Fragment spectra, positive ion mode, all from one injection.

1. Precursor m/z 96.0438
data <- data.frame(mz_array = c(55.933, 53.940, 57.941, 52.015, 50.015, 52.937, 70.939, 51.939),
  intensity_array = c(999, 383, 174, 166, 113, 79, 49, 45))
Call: The ion is C5H6NO+. This scan alone may not settle the call. Much of the strong signal is not assigned to this ion. Retention time: 39 s.

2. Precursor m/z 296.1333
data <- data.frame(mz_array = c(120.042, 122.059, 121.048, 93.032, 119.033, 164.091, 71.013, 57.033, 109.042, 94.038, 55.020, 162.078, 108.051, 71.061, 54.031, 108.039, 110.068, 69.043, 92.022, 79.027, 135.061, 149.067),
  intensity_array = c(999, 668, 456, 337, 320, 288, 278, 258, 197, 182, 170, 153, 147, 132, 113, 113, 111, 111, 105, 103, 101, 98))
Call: [M+H]+ of C12H17N5O4, probably N6,N6-Dimethyladenosine, CN(C)c1ncnc2c1ncn2C1OC(CO)C(O)C1O. (p = 0.75). Retention time: 41 s.
Fragment ions: 162.078 = C7H8N5+ (*n1cnc2c(N(C)C)ncnc21) | 122.059 = C7H8NO+ | 119.033 = C4H7O4+ | 94.038 = C4H4N3+ | 71.061 = C3H7N2+ | 71.013 = C3H3O2+ | 69.043 = C3H5N2+ | 57.033 = C3H5O+
Ranked candidates for C12H17N5O4 [M+H]+: 75% N6,N6-Dimethyladenosine, CN(C)c1ncnc2c1ncn2C1OC(CO)C(O)C1O | 25% other

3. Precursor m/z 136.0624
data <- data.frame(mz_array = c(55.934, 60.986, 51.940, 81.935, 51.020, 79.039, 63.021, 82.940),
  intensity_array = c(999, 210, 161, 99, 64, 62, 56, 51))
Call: The ion is C5H6N5+. This scan alone may not settle the call. Much of the strong signal is not assigned to this ion. Retention time: 45 s.

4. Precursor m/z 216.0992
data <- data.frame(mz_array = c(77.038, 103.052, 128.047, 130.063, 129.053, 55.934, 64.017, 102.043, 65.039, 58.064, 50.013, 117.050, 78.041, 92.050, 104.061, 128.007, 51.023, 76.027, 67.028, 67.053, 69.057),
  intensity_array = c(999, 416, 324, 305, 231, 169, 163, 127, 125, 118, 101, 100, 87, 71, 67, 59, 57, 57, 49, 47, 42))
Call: Ion C11H15NNaO2+, likely [M+Na]+ of C11H15NO2; structure open. This ion alone may not settle the call. (p = 0.80). Retention time: 46 s.
Fragment ions: 128.047 = C7H7NNa+ (loss of C4H8O2) | 92.050 = C6H6N+ | 77.038 = C6H5+ | 65.039 = C5H5+ | 58.064 = C3H8N+ | 51.023 = C4H3+

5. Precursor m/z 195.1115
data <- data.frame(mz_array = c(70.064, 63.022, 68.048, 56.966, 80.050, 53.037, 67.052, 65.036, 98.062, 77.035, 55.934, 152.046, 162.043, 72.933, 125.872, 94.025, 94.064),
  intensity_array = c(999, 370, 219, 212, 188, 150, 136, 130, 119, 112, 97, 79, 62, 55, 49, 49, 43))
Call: [M+H]+ of C10H14N2O2; a weak lead is O=C1C2CCCN2C(=O)C2CCCN12 or something close to it. This scan alone may not settle the call. (p = 0.56). Retention time: 51 s.
Fragment ions: 94.064 = C6H8N+ | 80.050 = C5H6N+ | 70.064 = C4H8N+ | 68.048 = C4H6N+ | 67.052 = C5H7+ | 63.022 = C5H3+ | 53.037 = C4H5+
Ranked candidates for C10H14N2O2 [M+H]+: 56% O=C1C2CCCN2C(=O)C2CCCN12 | 4% C=CCC1NC(=O)C2CCCN2C1=O | 40% other

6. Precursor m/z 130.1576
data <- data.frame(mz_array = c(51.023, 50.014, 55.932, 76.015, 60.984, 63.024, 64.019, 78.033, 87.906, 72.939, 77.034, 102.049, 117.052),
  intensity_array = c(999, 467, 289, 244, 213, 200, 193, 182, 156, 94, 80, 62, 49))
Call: Ion formula probably C8H20N+. This scan alone may not settle the call. Retention time: 52 s.

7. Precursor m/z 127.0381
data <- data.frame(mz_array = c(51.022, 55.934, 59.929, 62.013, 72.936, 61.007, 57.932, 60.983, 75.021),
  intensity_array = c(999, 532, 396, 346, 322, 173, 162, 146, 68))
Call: The ion is C6H7O3+. Much of the strong signal is not assigned to this ion. Retention time: 54 s.

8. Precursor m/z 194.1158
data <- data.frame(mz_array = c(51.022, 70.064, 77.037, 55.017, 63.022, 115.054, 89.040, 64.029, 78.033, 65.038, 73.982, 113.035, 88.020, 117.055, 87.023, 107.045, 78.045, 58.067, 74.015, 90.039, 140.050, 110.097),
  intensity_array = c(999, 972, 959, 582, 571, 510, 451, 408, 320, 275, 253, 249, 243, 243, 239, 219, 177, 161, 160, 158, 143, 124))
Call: Ion formula probably C11H16NO2+. (p = 0.86). Retention time: 55 s.
Fragment ions: 115.054 = C9H7+ (loss of C2H9NO2) | 110.097 = C7H12N+ (loss of C4H4O2) | 89.040 = C7H5+ | 78.033 = C5H4N+ | 77.037 = C6H5+ | 70.064 = C4H8N+ | 65.038 = C5H5+ | 63.022 = C5H3+ | 55.017 = C3H3O+ | 51.022 = C4H3+
Ranked candidates for C11H15NO2 [M+H]+: 7% 3,4-Methylenedioxy-N-methylamphetamine (MDMA), CNC(C)Cc1ccc2c(c1)OCO2 | 4% [3-(1-methylazetidin-3-yl)oxyphenyl]methanol, CN1CC(Oc2cccc(CO)c2)C1 | 89% other

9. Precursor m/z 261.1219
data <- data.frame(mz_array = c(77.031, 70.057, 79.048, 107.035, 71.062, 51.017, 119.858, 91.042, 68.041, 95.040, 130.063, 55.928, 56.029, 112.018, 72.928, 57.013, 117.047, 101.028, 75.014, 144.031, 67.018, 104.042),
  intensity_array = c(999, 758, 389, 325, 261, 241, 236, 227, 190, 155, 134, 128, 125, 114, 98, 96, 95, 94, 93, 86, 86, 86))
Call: Ion formula probably C14H17N2O3+. This scan alone may not settle the call. Much of the strong signal is not assigned to this ion. Retention time: 59 s.

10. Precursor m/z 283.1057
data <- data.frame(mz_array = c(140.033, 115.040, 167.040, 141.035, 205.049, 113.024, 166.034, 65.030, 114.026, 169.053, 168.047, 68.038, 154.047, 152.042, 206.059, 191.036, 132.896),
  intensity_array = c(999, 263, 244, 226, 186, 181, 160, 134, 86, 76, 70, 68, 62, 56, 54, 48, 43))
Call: Ion C16H15N2O3+, likely [M+H]+ of C16H14N2O3; structure open. Class: Harmala alkaloids. This scan alone may not settle the call. (p = 0.90). Retention time: 60 s.
Fragment ions: 206.059 = C14H8NO+ (loss of C2H7NO2) | 140.033 = C6H6NO3+ | 115.040 = C5H7O3+ | 113.024 = C5H5O3+

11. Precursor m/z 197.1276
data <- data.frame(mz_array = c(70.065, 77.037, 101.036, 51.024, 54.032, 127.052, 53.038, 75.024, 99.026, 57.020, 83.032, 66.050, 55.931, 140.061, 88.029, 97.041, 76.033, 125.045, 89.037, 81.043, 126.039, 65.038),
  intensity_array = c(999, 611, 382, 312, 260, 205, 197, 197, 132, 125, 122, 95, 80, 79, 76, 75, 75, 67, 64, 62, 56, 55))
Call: Ion C10H17N2O2+, likely [M+H]+ of C10H16N2O2; structure open. This scan alone may not settle the call. (p = 0.77). Retention time: 60 s.
Fragment ions: 97.041 = C4H5N2O+ | 89.037 = C7H5+ | 77.037 = C6H5+ | 70.065 = C4H8N+ | 65.038 = C5H5+ | 54.032 = C3H4N+ | 53.038 = C4H5+ | 51.024 = C4H3+

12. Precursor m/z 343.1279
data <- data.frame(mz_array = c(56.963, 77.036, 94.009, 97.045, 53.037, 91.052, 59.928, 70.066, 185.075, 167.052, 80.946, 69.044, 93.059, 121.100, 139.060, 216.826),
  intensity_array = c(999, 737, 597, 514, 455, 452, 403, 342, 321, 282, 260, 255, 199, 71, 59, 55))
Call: Ion formula probably C16H20N2NaO5+. This ion alone may not settle the call. Much of the strong signal is not assigned to this ion. Retention time: 61 s.

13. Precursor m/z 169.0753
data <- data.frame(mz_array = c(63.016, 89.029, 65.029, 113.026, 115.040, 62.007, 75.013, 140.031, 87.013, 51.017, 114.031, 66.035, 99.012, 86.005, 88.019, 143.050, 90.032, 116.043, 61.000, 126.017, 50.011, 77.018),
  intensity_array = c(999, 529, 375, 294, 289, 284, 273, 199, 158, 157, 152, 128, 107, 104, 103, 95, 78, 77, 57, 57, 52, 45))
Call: The ion is C11H9N2+. This scan alone may not settle the call. Much of the strong signal is not assigned to this ion. Retention time: 62 s.

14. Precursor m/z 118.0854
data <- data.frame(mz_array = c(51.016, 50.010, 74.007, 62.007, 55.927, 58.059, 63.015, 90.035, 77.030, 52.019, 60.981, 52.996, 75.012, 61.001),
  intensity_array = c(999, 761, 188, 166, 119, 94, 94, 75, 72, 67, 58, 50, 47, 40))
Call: The ion is C5H12NO2+. This scan alone may not settle the call. Much of the strong signal is not assigned to this ion. Retention time: 63 s.

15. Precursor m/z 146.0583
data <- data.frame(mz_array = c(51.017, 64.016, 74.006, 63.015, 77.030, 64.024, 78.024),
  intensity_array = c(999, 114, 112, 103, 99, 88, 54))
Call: The ion is C9H8NO+. Much of the strong signal is not assigned to this ion. Retention time: 64 s.

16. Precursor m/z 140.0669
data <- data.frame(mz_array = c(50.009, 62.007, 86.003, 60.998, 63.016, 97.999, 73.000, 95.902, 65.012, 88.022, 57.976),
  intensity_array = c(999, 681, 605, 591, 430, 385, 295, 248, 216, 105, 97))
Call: Ion formula probably C5H11NNaO2+. This ion alone may not settle the call. Much of the strong signal is not assigned to this ion. Retention time: 64 s.

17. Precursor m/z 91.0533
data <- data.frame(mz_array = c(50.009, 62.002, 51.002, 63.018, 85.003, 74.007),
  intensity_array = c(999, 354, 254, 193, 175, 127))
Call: Ion formula probably C7H7+. This scan alone may not settle the call. Much of the strong signal is not assigned to this ion. Retention time: 66 s.

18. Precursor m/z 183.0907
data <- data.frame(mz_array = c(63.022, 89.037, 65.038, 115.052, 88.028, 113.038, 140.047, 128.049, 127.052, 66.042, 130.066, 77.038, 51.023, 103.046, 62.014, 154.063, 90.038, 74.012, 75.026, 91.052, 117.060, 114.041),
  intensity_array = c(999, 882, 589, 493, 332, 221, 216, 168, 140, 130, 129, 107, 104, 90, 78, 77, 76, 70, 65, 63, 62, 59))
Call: Tentatively Harman, Cc1nccc2c1[nH]c1ccccc12 (C12H10N2, [M+H]+). (p = 0.53). Retention time: 67 s.
Fragment ions: 154.063 = C11H8N+ (loss of CH3N) | 140.047 = C10H6N+ (loss of C2H5N) | 130.066 = C9H8N+ (loss of C3H3N) | 128.049 = C9H6N+ (loss of C3H5N) | 127.052 = C10H7+ (loss of C2H4N2) | 113.038 = C9H5+ (loss of C3H6N2) | 89.037 = C7H5+ (loss of C5H6N2) | 77.038 = C6H5+ | 65.038 = C5H5+ | 63.022 = C5H3+ | 51.023 = C4H3+
Ranked candidates for C12H10N2 [M+H]+: 53% Harman, Cc1nccc2c1[nH]c1ccccc12 | 3% Marinoquinoline A, Cc1nc2ccccc2c2cc[nH]c12 | 44% other

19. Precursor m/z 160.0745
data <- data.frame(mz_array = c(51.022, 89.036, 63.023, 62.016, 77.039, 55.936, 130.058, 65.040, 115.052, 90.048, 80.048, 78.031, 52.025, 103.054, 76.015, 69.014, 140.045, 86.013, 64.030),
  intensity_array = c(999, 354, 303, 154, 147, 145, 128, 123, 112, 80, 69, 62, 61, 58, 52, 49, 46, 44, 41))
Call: The ion is C10H10NO+. This scan alone may not settle the call. (p = 0.97). Retention time: 67 s.
Fragment ions: 103.054 = C8H7+ (loss of C2H3NO) | 80.048 = C5H6N+ (loss of C5H4O) | 77.039 = C6H5+ (loss of C4H5NO) | 63.023 = C5H3+ (loss of C5H7NO) | 51.022 = C4H3+

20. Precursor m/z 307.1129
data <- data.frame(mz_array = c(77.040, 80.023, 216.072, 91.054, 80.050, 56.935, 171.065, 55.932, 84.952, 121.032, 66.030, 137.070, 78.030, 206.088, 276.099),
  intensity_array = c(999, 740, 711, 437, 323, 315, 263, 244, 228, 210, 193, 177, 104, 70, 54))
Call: Small ions: 80.050 C5H6N+. No confident formula. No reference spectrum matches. Retention time: 67 s.

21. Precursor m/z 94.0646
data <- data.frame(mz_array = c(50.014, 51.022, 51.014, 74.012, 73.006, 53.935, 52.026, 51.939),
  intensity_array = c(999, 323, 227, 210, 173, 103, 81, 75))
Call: The ion is C6H8N+. This scan alone may not settle the call. (p = 0.98). Retention time: 69 s.
Fragment ions: 51.022 = C4H3+ (loss of C2H5N)

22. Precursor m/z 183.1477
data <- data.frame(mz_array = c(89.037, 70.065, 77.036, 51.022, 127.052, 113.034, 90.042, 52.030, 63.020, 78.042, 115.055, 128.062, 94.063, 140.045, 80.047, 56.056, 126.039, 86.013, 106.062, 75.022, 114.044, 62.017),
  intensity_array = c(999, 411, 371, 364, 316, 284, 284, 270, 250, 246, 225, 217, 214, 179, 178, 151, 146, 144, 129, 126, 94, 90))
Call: Ion formula probably C10H19N2O+. This scan alone may not settle the call. Much of the strong signal is not assigned to this ion. Retention time: 69 s.

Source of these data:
Sample origin: Antarctic bacteria
Acquired on: Agilent QTOF
Preparation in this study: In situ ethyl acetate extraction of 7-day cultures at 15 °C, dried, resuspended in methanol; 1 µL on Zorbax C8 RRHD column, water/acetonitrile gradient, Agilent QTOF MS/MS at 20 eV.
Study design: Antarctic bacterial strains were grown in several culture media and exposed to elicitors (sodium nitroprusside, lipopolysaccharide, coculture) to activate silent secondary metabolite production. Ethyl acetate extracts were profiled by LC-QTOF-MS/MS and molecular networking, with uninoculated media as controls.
Sample: medium: IMA; treatment: lipopolysaccharide (LPS)
Study: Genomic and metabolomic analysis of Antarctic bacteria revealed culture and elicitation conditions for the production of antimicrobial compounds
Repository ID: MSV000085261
